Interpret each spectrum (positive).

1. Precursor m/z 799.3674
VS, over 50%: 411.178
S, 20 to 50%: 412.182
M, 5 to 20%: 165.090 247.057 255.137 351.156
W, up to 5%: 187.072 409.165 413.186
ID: Best ion formula, uncertain: C44H56NaO12+. (p = 0.70). Eluted at 6.3 min.
Annotated peaks: m/z 165.090 C10H13O2+; m/z 255.137 C17H19O2+

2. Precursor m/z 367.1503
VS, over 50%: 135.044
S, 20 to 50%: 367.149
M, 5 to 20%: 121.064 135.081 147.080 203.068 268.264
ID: [M+Na]+ of C20H24O5; best candidate, uncertain: Galdosol, CC(C)c1cc2c(c(O)c1O)C13CCCC(C)(C)C1C(OC3=O)C2=O. This ion alone may not settle the call. (p = 0.55). Eluted at 6.3 min.
Annotated peaks: m/z 121.064 C8H9O+; m/z 135.044 C8H7O2+; m/z 135.081 C9H11O+; m/z 147.080 C10H11O+; m/z 367.149 C20H24NaO5+ precursor

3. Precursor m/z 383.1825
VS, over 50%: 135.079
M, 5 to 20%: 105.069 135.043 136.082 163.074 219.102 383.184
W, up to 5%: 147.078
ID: Likely formula C21H28O5 ([M+Na]+, ion C21H28NaO5+). This scan alone may not settle the call. (p = 0.88). Eluted at 6.5 min.
Candidates for C21H28O5 [M+Na]+, with the chance of each: 7'-O-Ethylmarmi, CCOC(C)(C)C(O)CCC(C)=CCOc1ccc2ccc(=O)oc2c1: 0.36; CCOC(CCC(C)=CCOc1ccc2ccc(=O)oc2c1)C(C)(C)O (in silico): 0.03; not listed: 0.61
Annotated peaks: m/z 105.069 C8H9+; m/z 135.043 C8H7O2+; m/z 163.074 C10H11O2+; m/z 219.102 C13H15O3+; m/z 383.184 C21H28NaO5+ precursor

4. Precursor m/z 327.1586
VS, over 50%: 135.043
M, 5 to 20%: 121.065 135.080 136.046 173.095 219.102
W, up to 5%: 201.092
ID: Likely 1,4-bis(4-methoxyphenyl)-2,3-dimethylbutane-1,4-dione, COc1ccc(C(=O)C(C)C(C)C(=O)c2ccc(OC)cc2)cc1 (C20H22O4, [M+H]+). (p = 0.74). Eluted at 6.7 min.
Candidates for C20H22O4 [M+H]+, with the chance of each: 1,4-bis(4-methoxyphenyl)-2,3-dimethylbutane-1,4-dione, COc1ccc(C(=O)C(C)C(C)C(=O)c2ccc(OC)cc2)cc1: 0.74; 5,5-bis(4-methoxyphenyl)-3,4-dimethyloxolan-2-one, COc1ccc(C2(c3ccc(OC)cc3)OC(=O)C(C)C2C)cc1: 0.04; not listed: 0.22
Annotated peaks: m/z 121.065 C8H9O+; m/z 135.043 C8H7O2+ methylenedioxybenzyl or methoxybenzoyl; m/z 135.080 C9H11O+; m/z 173.095 C12H13O+; m/z 219.102 C13H15O3+ (*C(=O)C(C)C(C)C(=O)c1ccc(OC)cc1)

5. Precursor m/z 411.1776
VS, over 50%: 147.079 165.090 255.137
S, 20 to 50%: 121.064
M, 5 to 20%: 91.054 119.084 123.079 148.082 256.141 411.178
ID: Unassigned. Eluted at 6.2 min.

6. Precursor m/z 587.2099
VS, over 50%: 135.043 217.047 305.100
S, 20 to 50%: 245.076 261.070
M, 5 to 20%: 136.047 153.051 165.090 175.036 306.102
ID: Candidate ion formulas, none certain: C28H36NaO12+, score 0.19. Eluted at 6.3 min.

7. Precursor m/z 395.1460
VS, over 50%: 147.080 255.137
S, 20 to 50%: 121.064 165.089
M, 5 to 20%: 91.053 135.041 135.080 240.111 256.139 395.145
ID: Candidate ion formulas, none certain: C21H24NaO6+, score 0.37. Eluted at 6.0 min.

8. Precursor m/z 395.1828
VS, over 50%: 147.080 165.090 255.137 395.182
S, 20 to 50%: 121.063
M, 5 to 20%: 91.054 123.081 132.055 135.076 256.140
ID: Candidate ion formulas, none certain: C22H28NaO5+, score 0.12. Eluted at 6.4 min.

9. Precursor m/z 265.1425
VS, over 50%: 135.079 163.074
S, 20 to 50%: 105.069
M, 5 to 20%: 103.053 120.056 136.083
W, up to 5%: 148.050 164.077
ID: Likely formula C15H20O4 ([M+H]+, ion C15H21O4+). (p = 0.88). Eluted at 6.7 min.
Annotated peaks: m/z 103.053 C8H7+; m/z 105.069 C8H9+; m/z 135.079 C9H11O+; m/z 163.074 C10H11O2+

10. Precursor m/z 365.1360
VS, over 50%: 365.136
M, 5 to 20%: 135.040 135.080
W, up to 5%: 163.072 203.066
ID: Best ion formula, uncertain: C20H22NaO5+. (p = 0.84). Eluted at 6.1 min.
Candidates for C20H22O5 [M+Na]+, with the chance of each: COc1ccc(CCOC(=O)C=Cc2ccc(OC)c(OC)c2)cc1: 0.23; COc1ccc(CCOC(=O)C=Cc2cc(OC)ccc2OC)cc1: 0.03; not listed: 0.74
Annotated peaks: m/z 135.040 C6H8NaO2+; m/z 135.080 C9H11O+; m/z 163.072 C8H12NaO2+; m/z 203.066 C10H12NaO3+; m/z 365.136 C20H22NaO5+ precursor

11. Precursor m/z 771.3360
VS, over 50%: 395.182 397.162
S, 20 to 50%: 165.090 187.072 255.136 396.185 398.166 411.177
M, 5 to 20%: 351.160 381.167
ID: Composition C42H52NaO12+; not identified further. This scan alone may not settle the call. (p = 0.90). Eluted at 6.2 min.
Annotated peaks: m/z 165.090 C10H13O2+; m/z 187.072 C10H12NaO2+

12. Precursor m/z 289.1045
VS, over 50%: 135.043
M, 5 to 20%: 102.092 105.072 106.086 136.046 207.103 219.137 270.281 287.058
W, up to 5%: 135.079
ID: Fragments with one fitting formula: 106.086 C4H12NO2+, 102.092 C5H12NO+. Eluted at 6.1 min.

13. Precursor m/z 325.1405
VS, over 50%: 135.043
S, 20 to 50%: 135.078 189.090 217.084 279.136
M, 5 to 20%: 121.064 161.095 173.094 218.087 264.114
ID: Best ion formula, uncertain: C20H21O4+. (p = 0.77). Eluted at 6.1 min.
Annotated peaks: m/z 121.064 C8H9O+; m/z 135.043 C8H7O2+; m/z 135.078 C9H11O+; m/z 161.095 C11H13O+; m/z 173.094 C12H13O+; m/z 189.090 C12H13O2+; m/z 217.084 C13H13O3+; m/z 279.136 C19H19O2+ (CH2O2 lost)

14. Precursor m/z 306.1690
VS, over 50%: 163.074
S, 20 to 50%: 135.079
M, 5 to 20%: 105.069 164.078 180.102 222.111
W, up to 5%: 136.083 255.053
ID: Best ion formula, uncertain: C17H24NO4+. (p = 0.64). Eluted at 6.7 min.
Annotated peaks: m/z 105.069 C8H9+; m/z 135.079 C9H11O+; m/z 163.074 C10H11O2+; m/z 180.102 C10H14NO2+; m/z 222.111 C12H16NO3+ (C5H8O lost)

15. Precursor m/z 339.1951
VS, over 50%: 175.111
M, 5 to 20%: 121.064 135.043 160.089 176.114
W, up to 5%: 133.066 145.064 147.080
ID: Best ion formula, uncertain: C22H27O3+. (p = 0.75). Eluted at 6.6 min.
Annotated peaks: m/z 121.064 C8H9O+; m/z 135.043 C8H7O2+; m/z 147.080 C10H11O+; m/z 175.111 C12H15O+

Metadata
Source given for the study: food metagenome
Instrument: maXis
Preparation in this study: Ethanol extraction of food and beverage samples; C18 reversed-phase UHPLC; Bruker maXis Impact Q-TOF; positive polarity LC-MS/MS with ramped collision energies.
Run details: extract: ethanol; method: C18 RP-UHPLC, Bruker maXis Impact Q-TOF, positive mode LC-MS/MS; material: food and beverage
Study: Global Foodomics dataset 3500
Repository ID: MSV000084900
